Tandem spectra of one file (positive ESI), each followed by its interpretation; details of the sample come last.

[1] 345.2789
big peaks: 67.0551 [C5H7+] 81.0706 [C6H9+] 91.0548 [C7H7+] 93.0705 [C7H9+] 95.0861 [C7H11+] 105.0704 [C8H9+] 119.0859 [C9H11+] 133.1013 [C10H13+] 345.2791 [precursor]
mid-size peaks: 79.0550 [C6H7+] 107.0859 [C8H11+] 109.1016 [C8H13+] 121.1014 [C9H13+] 147.1168 [C11H15+]
Assignment: Tentatively the lipid FA 22:4;O methyl ester (C23H38O3, [M+H-H2O]+). Collision energy 27.5.

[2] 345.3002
big peaks: 57.0708 [C4H9+] 67.0551 [C5H7+] 71.0864 [C5H11+] 81.0706 [C6H9+] 83.0863 [C6H11+] 85.1019 [C6H13+] 95.0862 [C7H11+] 109.1015 [C8H13+] 327.2899 [C20H39O3+ loss of H2O]
mid-size peaks: 55.0551 [C4H7+] 69.0707 [C5H9+] 97.1017 [C7H13+] 123.1168 [C9H15+] 253.2519
Assignment: Likely the lipid MG 17:0 (C20H40O4, [M+H]+). Collision energy 27.5.

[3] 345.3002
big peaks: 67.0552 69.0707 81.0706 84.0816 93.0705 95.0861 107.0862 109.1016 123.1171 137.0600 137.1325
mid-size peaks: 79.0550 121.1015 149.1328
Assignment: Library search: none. No formula scored well. By mass alone: 137.1325 C10H17+, 123.1171 C9H15+, 121.1015 C9H13+, 109.1016 C8H13+, 107.0862 C8H11+, 95.0861 C7H11+, 93.0705 C7H9+, 84.0816 C5H10N+, 81.0706 C6H9+, 79.0550 C6H7+. Possible markers: 84.0816 (lysine or pipecolate immonium). Collision energy 27.5.

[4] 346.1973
big peaks: 86.0971 [C5H12N+]
mid-size peaks: 69.0707 [C5H9+] 74.0608 [C3H8NO+] 203.1395 [C9H19N2O3+] 239.1393 [C12H19N2O3+]
small peaks: 56.0504 70.0660 116.0711 126.0552 142.0865 [C7H12NO2+]
Assignment: C15H28N3O6+; most likely C15H27N3O6 as [M+H]+. No structure assigned. Collision energy 27.5.

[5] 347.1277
big peaks: 107.0496 [C7H7O+] 319.1330 [C21H19O3+ loss of CO] 347.1278 [precursor]
mid-size peaks: 225.0904 241.0845 253.0860 [C16H13O3+ loss of C6H6O] 287.1074 [C20H15O2+ loss of C2H4O2] 288.1148 304.1096 [C20H16O3+•]
small peaks: 79.0549 91.0548 195.0808 269.0963 [C20H13O+ loss of C2H6O3] 332.1038
Assignment: C22H19O4+; most likely C22H18O4 as [M+H]+. No structure assigned. Collision energy 27.5.
Ranked candidates for C22H18O4 [M+H]+: 0.13 COc1cc(O)c(Cc2ccc(O)cc2)c2ccc3cc(O)ccc3c12; 0.87 something else

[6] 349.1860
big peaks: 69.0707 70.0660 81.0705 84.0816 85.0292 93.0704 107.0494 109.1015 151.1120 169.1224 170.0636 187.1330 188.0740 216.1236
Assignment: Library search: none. No formula scored well. Mass differences fit C6H10O5 to 187.1330, C6H12O6 to 169.1224. By mass alone: 169.1224 C10H17O2+, 151.1120 C10H15O+, 109.1015 C8H13+, 107.0494 C7H7O+, 93.0704 C7H9+, 85.0292 C4H5O2+, 81.0705 C6H9+. Collision energy 27.5.

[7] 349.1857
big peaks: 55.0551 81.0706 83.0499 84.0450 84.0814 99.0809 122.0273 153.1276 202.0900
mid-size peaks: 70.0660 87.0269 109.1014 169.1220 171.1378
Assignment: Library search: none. No formula scored well. Mass differences fit C6H12O6 to 169.1220. By mass alone: 153.1276 C10H17O+, 109.1014 C8H13+, 99.0809 C6H11O+, 84.0814 C5H10N+, 84.0450 C4H6NO+, 83.0499 C5H7O+, 81.0706 C6H9+. Possible markers: 84.0814 (lysine or pipecolate immonium), 84.0450 (glutamate or glutamine fragment). Collision energy 27.5.

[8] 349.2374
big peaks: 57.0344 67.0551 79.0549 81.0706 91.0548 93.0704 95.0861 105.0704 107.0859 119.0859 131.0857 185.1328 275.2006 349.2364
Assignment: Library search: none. Tentative formulas, best first: C21H33O4+ (score 0.78, explains 73%). The first would be C21H32O4 as [M+H]+. Under C21H33O4+: assigned ions: 275.2006 C18H27O2+, 185.1328 C14H17+, 131.0857 C10H11+, 119.0859 C9H11+, 107.0859 C8H11+, 105.0704 C8H9+, 95.0861 C7H11+, 93.0704 C7H9+, 91.0548 C7H7+, 81.0706 C6H9+, 79.0549 C6H7+, 67.0551 C5H7+, 57.0344 C3H5O+. Collision energy 27.5.

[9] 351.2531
big peaks: 55.0551 [C4H7+] 67.0551 [C5H7+] 69.0707 [C5H9+] 79.0550 [C6H7+] 81.0706 [C6H9+] 91.0549 [C7H7+] 93.0705 [C7H9+] 95.0861 [C7H11+] 105.0703 [C8H9+] 107.0860 [C8H11+] 119.0858 [C9H11+] 259.2058 [C18H27O+ loss of C3H8O3] 277.2159 351.2530 [precursor]
Assignment: Tentatively the lipid MG 18:3;O (C21H36O5, [M+H-H2O]+). Collision energy 27.5.

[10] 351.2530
big peaks: 67.0551 [C5H7+] 79.0549 [C6H7+] 81.0706 [C6H9+] 91.0548 [C7H7+] 93.0705 [C7H9+] 95.0861 [C7H11+] 105.0704 [C8H9+] 107.0860 [C8H11+] 119.0858 [C9H11+] 133.1012 [C10H13+] 147.1169 [C11H15+] 161.1326 [C12H17+] 259.2058 [C18H27O+ loss of C3H8O3] 351.2534 [precursor]
Assignment: C21H35O4+; most likely C21H34O4 as [M+H]+. No structure assigned. Collision energy 27.5.

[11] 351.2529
big peaks: 67.0551 [C5H7+] 79.0550 [C6H7+] 81.0706 [C6H9+] 91.0549 [C7H7+] 93.0705 [C7H9+] 105.0704 [C8H9+] 107.0860 [C8H11+] 119.0859 [C9H11+] 121.1015 [C9H13+] 133.1015 [C10H13+] 135.1169 [C10H15+] 147.1169 [C11H15+] 259.2059 [C18H27O+ loss of C3H8O3] 351.2536 [precursor]
Assignment: C21H35O4+; most likely C21H34O4 as [M+H]+. No structure assigned. Collision energy 27.5.

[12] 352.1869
big peaks: 72.0816 [C4H10N+] 120.0811 [C8H10N+] 219.1494 [C13H19N2O+]
mid-size peaks: 247.1447 [C14H19N2O2+] 249.0695
small peaks: 55.0551 86.0971 [C5H12N+] 103.0547 121.0844 136.0754 [C8H10NO+] 138.0550 177.1022 235.0548 306.0908
Assignment: Tentatively Phe-Val-Ser, CC(C)C(NC(=O)C(N)Cc1ccccc1)C(=O)NC(CO)C(=O)O or a related isomer (C17H25N3O5, [M+H]+). Likely class: Polypeptides. Collision energy 27.5.
Ranked candidates for C17H25N3O5 [M+H]+: 0.34 Phe-Val-Ser, CC(C)C(NC(=O)C(N)Cc1ccccc1)C(=O)NC(CO)C(=O)O; 0.06 Phe-Ser-Val, CC(C)C(NC(=O)C(CO)NC(=O)C(N)Cc1ccccc1)C(=O)O; 0.60 something else

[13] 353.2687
big peaks: 67.0551 [C5H7+] 79.0549 [C6H7+] 81.0705 [C6H9+] 93.0705 [C7H9+] 95.0861 [C7H11+] 107.0861 [C8H11+] 109.1016 [C8H13+] 121.1015 [C9H13+] 135.1170 [C10H15+] 261.2215 [C18H29O+ loss of C3H8O3]
mid-size peaks: 91.0547 [C7H7+] 105.0704 [C8H9+] 243.2112 [C18H27+] 353.2683 [precursor]
Assignment: Tentatively the lipid MG 18:3 (C21H36O4, [M+H]+). Collision energy 27.5.

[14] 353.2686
big peaks: 55.0551 [C4H7+] 67.0551 [C5H7+] 79.0550 [C6H7+] 81.0706 [C6H9+] 93.0705 [C7H9+] 95.0861 [C7H11+] 109.1015 [C8H13+] 353.2690 [precursor]
mid-size peaks: 57.0344 [C3H5O+] 69.0707 [C5H9+] 91.0548 [C7H7+] 105.0703 [C8H9+] 107.0860 [C8H11+] 121.1015 [C9H13+]
Assignment: Tentatively the lipid MG 18:3 (C21H36O4, [M+H]+). Collision energy 27.5.

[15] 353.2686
big peaks: 67.0551 [C5H7+] 79.0549 [C6H7+] 81.0705 [C6H9+] 93.0705 [C7H9+] 95.0861 [C7H11+] 107.0860 [C8H11+] 109.1016 [C8H13+] 121.1014 [C9H13+] 261.2214 [C18H29O+ loss of C3H8O3]
mid-size peaks: 91.0548 [C7H7+] 123.1169 [C9H15+] 135.1169 [C10H15+] 243.2108 [C18H27+] 353.2688 [precursor]
Assignment: Tentatively the lipid MG 18:3 (C21H36O4, [M+H]+). Collision energy 27.5.

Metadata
Species named by the depositors: Bletilla striata
MS platform: Q Exactive
Title: Reference metabolome of Bletilla striata, several tissues, redundant spectra removed
